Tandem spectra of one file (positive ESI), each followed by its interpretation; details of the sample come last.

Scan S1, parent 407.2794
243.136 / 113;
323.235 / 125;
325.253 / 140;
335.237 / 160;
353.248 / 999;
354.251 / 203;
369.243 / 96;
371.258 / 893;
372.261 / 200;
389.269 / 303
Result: Tentatively 3-alpha-7-beta-12-keto, CC(CCC(=O)O)C1CCC2C3C(O)CC4CC(O)CCC4(C)C3CC(=O)C12C (C24H38O5, [M+H]+). Likely class: Steroids and steroid derivatives. Confidence 0.56. RT = 3.1 min.
Fragment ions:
389.269 C24H37O4+ (H2O lost)
371.258 C24H35O3+ (2 H2O lost)
353.248 C24H33O2+ (3 H2O lost)
335.237 C24H31O+ (H8O4 lost)
325.253 C23H33O+ (CH6O4 lost)
323.235 C23H31O+ (CH8O4 lost)
Candidates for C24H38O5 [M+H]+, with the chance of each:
0.56 3-alpha-7-beta-12-keto, CC(CCC(=O)O)C1CCC2C3C(O)CC4CC(O)CCC4(C)C3CC(=O)C12C
0.05 3alpha,12beta-Dihydroxy-11-oxo-5beta-cholan-24-oic Acid, CC(CCC(=O)O)C1CCC2C3CCC4CC(O)CCC4(C)C3C(=O)C(O)C12C
0.04 CC(CCC(=O)O)C1CC(=O)C2C3CCC4CC(O)CCC4(C)C3CC(O)C12C
0.35 not listed

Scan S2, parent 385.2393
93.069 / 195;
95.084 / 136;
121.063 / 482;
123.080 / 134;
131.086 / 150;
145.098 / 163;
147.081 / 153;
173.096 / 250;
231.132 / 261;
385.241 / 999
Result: By mass alone: 131.086 C10H11+, 93.069 C7H9+. No formula scored well. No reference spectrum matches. RT = 3.6 min

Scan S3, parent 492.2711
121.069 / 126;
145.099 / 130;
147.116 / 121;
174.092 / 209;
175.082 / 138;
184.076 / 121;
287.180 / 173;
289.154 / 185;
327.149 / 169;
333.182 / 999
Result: Tentative composition C25H38N3O7+. A better scan would help confirm this. Confidence 0.79. RT = 3.3 min.
Fragment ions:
333.182 C18H25N2O4+ (C7H13NO3 lost)
289.154 C16H21N2O3+
287.180 C22H23+
184.076 C12H10NO+
174.092 C11H12NO+
147.116 C11H15+

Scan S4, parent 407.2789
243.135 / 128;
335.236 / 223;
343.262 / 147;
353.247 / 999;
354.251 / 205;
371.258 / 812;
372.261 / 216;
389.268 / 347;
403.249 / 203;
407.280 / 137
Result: Tentatively 3-alpha-7-beta-12-keto, CC(CCC(=O)O)C1CCC2C3C(O)CC4CC(O)CCC4(C)C3CC(=O)C12C (C24H38O5, [M+H]+). Likely class: Steroids and steroid derivatives. Confidence 0.54. RT = 3.0 min.
Fragment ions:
407.280 C24H39O5+ (precursor)
389.268 C24H37O4+ (H2O lost)
371.258 C24H35O3+ (2 H2O lost)
353.247 C24H33O2+ (3 H2O lost)
343.262 C23H35O2+ (CH2O2 + H2O lost)
335.236 C24H31O+ (H8O4 lost)
Candidates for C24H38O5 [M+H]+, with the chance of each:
0.54 3-alpha-7-beta-12-keto, CC(CCC(=O)O)C1CCC2C3C(O)CC4CC(O)CCC4(C)C3CC(=O)C12C
0.05 3alpha,12beta-Dihydroxy-11-oxo-5beta-cholan-24-oic Acid, CC(CCC(=O)O)C1CCC2C3CCC4CC(O)CCC4(C)C3C(=O)C(O)C12C
0.04 CC(CCC(=O)O)C1CC(=O)C2C3CCC4CC(O)CCC4(C)C3CC(O)C12C
0.37 not listed

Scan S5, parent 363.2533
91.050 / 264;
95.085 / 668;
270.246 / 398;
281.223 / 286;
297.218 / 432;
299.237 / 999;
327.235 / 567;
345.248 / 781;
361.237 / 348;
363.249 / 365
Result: The ion is C22H35O4+. RT = 3.5 min

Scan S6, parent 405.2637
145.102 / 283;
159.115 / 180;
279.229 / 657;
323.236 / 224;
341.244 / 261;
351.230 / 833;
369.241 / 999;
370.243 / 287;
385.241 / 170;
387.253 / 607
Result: C24H37O5+; most likely C24H36O5 as [M+H]+. No structure assigned. Likely class: Steroids and steroid derivatives. Confidence 0.84. RT = 3.1 min.
Fragment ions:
387.253 C24H35O4+ (H2O lost)
369.241 C24H33O3+ (2 H2O lost)
351.230 C24H31O2+ (3 H2O lost)
323.236 C23H31O+ (CH6O4 lost)
Candidates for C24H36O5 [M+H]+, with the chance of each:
0.08 3alpha,11-Dihydroxy-12-oxo-5beta-chol-9(11)-en-24-oic Acid, CC(CCC(=O)O)C1CCC2C3CCC4CC(O)CCC4(C)C3=C(O)C(=O)C12C
0.07 7beta-hydroxy-3,12-dioxo-5beta-cholan-24-oate, CC(CCC(=O)O)C1CCC2C3C(O)CC4CC(=O)CCC4(C)C3CC(=O)C12C
0.04 3alpha-Hydroxy-1,7-dioxo-5beta-cholan-24-oic Acid, CC(CCC(=O)O)C1CCC2C3C(=O)CC4CC(O)CC(=O)C4(C)C3CCC12C
0.04 2beta,3beta-Dihydroxy-6-oxo-5alpha-chol-7-en-24-oic acid, CC(CCC(=O)O)C1CCC2C3=CC(=O)C4CC(O)C(O)CC4(C)C3CCC21C
0.04 6,7-diketolithocholic acid, CC(CCC(=O)O)C1CCC2C3C(=O)C(=O)C4CC(O)CCC4(C)C3CCC12C
0.73 not listed

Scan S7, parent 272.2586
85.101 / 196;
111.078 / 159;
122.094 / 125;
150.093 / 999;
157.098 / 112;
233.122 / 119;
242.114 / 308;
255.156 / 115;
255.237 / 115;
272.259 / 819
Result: Tentative composition C16H34NO2+. Much of the strong signal is not assigned to this ion. RT = 3.2 min

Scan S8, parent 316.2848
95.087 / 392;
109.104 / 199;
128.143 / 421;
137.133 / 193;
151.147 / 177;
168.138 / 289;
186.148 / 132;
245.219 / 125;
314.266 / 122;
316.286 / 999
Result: Tentative composition C18H38NO3+. RT = 3.2 min

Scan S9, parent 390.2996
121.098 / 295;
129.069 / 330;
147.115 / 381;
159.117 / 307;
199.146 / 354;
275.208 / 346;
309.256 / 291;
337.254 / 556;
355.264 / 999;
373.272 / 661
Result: The ion is C24H40NO3+. Much of the strong signal is not assigned to this ion. RT = 3.3 min

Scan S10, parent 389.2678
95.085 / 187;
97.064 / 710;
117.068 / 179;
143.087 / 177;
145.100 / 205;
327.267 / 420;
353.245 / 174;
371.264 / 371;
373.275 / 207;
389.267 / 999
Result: Tentative composition C24H37O4+. RT = 3.7 min

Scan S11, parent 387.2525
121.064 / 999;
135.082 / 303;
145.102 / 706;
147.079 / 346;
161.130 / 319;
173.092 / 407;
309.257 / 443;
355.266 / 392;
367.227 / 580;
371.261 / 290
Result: Tentative composition C24H35O4+. A better scan would help confirm this. RT = 3.5 min

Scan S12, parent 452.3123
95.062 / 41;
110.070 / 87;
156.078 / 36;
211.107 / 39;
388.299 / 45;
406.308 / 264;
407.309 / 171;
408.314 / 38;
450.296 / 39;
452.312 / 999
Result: C24H42N3O5+; most likely C24H41N3O5 as [M+H]+. No structure assigned. A better scan would help confirm this. Confidence 0.74. RT = 3.1 min.
Fragment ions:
452.312 C24H42N3O5+ (precursor)
406.308 C23H40N3O3+ (CH2O2 lost)
211.107 C10H15N2O3+
110.070 C5H8N3+
Candidates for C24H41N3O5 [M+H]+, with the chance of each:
0.13 O=C(O)CCCCCCCCCCCCCCCCC(=O)NC(Cc1cnc[nH]1)C(=O)O (in silico)
0.87 not listed

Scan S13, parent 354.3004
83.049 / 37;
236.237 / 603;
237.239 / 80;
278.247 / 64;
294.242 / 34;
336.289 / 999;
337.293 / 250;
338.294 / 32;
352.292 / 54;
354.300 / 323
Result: C21H40NO3+; most likely C21H39NO3 as [M+H]+. No structure assigned. Confidence 0.86. RT = 3.7 min.
Fragment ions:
354.300 C21H40NO3+ (precursor)
336.289 C21H38NO2+ (H2O lost)
278.247 C18H32NO+ (C3H8O2 lost)
236.237 C16H30N+ (C5H10O3 lost)

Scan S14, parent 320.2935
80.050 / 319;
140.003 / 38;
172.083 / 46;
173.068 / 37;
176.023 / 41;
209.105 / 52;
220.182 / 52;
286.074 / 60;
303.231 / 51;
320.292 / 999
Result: Tentative composition C21H38NO+. A better scan would help confirm this. RT = 3.6 min

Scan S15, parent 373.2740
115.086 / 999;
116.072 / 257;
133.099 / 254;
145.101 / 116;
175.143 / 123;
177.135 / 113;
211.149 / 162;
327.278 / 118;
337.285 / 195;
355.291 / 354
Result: The ion is C24H37O3+. A better scan would help confirm this. Much of the strong signal is not assigned to this ion. RT = 3.7 min

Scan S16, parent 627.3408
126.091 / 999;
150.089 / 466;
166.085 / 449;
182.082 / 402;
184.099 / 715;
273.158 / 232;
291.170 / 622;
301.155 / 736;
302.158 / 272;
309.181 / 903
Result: No formula scored well. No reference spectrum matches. RT = 3.0 min

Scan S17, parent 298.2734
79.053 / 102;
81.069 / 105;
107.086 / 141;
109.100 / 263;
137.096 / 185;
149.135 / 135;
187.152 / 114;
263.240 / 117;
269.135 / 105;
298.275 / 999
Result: The ion is C18H36NO2+. RT = 3.5 min

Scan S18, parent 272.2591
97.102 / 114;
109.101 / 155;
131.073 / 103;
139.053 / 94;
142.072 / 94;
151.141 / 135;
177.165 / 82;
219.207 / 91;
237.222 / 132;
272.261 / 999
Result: Precursor loses H2O + NH3 to 237.222. No formula scored well. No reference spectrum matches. RT = 3.3 min

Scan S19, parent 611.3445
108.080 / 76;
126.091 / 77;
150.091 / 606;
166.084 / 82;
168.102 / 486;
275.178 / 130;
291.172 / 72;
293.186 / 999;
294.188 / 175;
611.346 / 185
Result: C33H47N4O7+; most likely C33H46N4O7 as [M+H]+. No structure assigned. Likely class: Tetrapyrroles and derivatives. Confidence 0.82. RT = 3.2 min.
Fragment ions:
611.346 C33H47N4O7+ (precursor)
293.186 C16H25N2O3+
275.178 C21H23+
168.102 C9H14NO2+
150.091 C9H12NO+
126.091 C7H12NO+
108.080 C7H10N+

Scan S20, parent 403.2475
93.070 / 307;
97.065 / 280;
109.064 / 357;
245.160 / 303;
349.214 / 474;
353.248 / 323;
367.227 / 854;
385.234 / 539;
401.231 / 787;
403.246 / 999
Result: C24H35O5+; most likely C24H34O5 as [M+H]+. No structure assigned. RT = 3.0 min

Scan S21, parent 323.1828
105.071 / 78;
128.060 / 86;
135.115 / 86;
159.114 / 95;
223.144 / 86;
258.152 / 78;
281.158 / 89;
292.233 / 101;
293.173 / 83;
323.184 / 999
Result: The ion is C16H28NaO5+. This ion alone may not settle the call. RT = 3.3 min

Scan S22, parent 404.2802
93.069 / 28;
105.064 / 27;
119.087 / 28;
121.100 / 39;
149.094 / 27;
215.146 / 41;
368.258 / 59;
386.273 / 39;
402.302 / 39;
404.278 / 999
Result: Tentative composition C24H38NO4+. RT = 3.7 min

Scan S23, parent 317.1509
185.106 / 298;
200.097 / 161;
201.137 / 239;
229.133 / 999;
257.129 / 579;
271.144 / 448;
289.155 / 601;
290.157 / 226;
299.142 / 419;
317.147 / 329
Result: C17H21N2O4+; most likely C17H20N2O4 as [M+H]+. No structure assigned. A better scan would help confirm this. Confidence 0.84. RT = 3.1 min.
Fragment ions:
317.147 C17H21N2O4+ (precursor)
289.155 C16H21N2O3+ (CO lost)
271.144 C16H19N2O2+ (CH2O2 lost)
257.129 C15H17N2O2+ (C2H4O2 lost)
229.133 C14H17N2O+ (C3H4O3 lost)

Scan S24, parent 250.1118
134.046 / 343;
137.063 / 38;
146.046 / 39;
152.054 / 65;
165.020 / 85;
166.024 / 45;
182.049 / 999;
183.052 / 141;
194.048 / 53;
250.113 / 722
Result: C11H16N5S+; most likely C11H15N5S as [M+H]+. No structure assigned. A better scan would help confirm this. Confidence 0.79. RT = 3.1 min.
Fragment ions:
250.113 C11H16N5S+ (precursor)
182.049 C6H8N5S+ (C5H8 lost)
134.046 C5H4N5+ (C6H12S lost)
Candidates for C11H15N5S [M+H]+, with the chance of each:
0.19 N-(3-methylbut-2-enyl)-2-methylsulfanyl-7H-purin-6-amine, CSc1nc(NCC=C(C)C)c2[nH]cnc2n1
0.05 N-(3-methylbut-3-enyl)-2-methylsulfanyl-7H-purin-6-amine, C=C(C)CCNc1nc(SC)nc2nc[nH]c12
0.76 not listed

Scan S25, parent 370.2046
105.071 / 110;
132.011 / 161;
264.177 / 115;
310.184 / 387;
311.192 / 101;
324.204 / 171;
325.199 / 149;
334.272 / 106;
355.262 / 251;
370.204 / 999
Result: Tentative composition C19H32NO4S+. A better scan would help confirm this. RT = 3.5 min

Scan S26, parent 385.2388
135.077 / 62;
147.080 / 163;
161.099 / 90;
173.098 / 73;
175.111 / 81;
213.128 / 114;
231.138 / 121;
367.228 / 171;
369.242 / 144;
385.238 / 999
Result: The ion is C24H33O4+. A better scan would help confirm this. RT = 3.5 min

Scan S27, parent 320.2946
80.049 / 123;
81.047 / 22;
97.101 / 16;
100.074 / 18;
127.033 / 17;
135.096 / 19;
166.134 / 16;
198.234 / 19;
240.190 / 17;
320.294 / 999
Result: Tentative composition C21H38NO+. RT = 3.6 min

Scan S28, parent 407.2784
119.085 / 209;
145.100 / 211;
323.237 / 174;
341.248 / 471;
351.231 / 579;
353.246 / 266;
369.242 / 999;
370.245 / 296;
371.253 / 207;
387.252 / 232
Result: Tentative composition C24H39O5+. RT = 3.1 min

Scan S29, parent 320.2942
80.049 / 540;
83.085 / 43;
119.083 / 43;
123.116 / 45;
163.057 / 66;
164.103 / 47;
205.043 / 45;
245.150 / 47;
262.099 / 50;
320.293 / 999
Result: Tentative composition C21H38NO+. Confidence 0.83. RT = 3.6 min.
Fragment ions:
320.293 C21H38NO+ (precursor)
123.116 C9H15+ (C12H23NO lost)
83.085 C6H11+
80.049 C5H6N+

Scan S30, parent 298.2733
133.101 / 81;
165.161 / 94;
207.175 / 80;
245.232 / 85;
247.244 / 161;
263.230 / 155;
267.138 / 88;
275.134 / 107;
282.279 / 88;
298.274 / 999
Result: Tentative composition C18H36NO2+. RT = 3.4 min

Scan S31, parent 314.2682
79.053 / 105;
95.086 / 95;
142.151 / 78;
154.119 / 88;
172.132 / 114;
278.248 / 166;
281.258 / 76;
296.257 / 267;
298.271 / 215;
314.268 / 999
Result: The ion is C18H36NO3+. RT = 3.2 min

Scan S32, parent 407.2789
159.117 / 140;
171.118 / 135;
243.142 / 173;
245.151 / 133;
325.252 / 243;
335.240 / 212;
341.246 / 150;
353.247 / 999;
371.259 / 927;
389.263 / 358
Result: Tentatively 3-alpha-7-beta-12-keto, CC(CCC(=O)O)C1CCC2C3C(O)CC4CC(O)CCC4(C)C3CC(=O)C12C (C24H38O5, [M+H]+). Likely class: Steroids and steroid derivatives. Confidence 0.54. RT = 3.1 min.
Fragment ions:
371.259 C24H35O3+ (2 H2O lost)
353.247 C24H33O2+ (3 H2O lost)
341.246 C23H33O2+ (CH6O3 lost)
325.252 C23H33O+ (CH6O4 lost)
171.118 C13H15+
159.117 C12H15+
Candidates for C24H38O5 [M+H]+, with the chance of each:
0.54 3-alpha-7-beta-12-keto, CC(CCC(=O)O)C1CCC2C3C(O)CC4CC(O)CCC4(C)C3CC(=O)C12C
0.05 3alpha,12beta-Dihydroxy-11-oxo-5beta-cholan-24-oic Acid, CC(CCC(=O)O)C1CCC2C3CCC4CC(O)CCC4(C)C3C(=O)C(O)C12C
0.04 CC(CCC(=O)O)C1CC(=O)C2C3CCC4CC(O)CCC4(C)C3CC(O)C12C
0.37 not listed

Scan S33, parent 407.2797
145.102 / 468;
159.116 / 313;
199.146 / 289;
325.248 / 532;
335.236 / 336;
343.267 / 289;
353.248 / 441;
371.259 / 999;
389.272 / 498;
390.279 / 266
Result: The ion is C24H39O5+. A better scan would help confirm this. RT = 3.2 min

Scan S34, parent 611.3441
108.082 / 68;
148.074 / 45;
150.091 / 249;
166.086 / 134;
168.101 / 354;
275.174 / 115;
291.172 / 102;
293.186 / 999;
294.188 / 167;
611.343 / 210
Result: C33H47N4O7+; most likely C33H46N4O7 as [M+H]+. No structure assigned. Likely class: Tetrapyrroles and derivatives. Confidence 0.81. RT = 3.2 min.
Fragment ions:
611.343 C33H47N4O7+ (precursor)
293.186 C16H25N2O3+
275.174 C16H23N2O2+
168.101 C9H14NO2+
166.086 C9H12NO2+
150.091 C9H12NO+
108.082 C7H10N+

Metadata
Organism: Homo sapiens
Acquired on: maXis
Study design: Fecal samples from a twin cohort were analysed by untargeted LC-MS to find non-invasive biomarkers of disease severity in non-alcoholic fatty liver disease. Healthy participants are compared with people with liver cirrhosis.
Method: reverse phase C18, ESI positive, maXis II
Clinical group: healthy
Extract: methanol-water (1:1)
Material: feces
Data set: twin study
Keywords: fecal, NAFLD, twins
Accession: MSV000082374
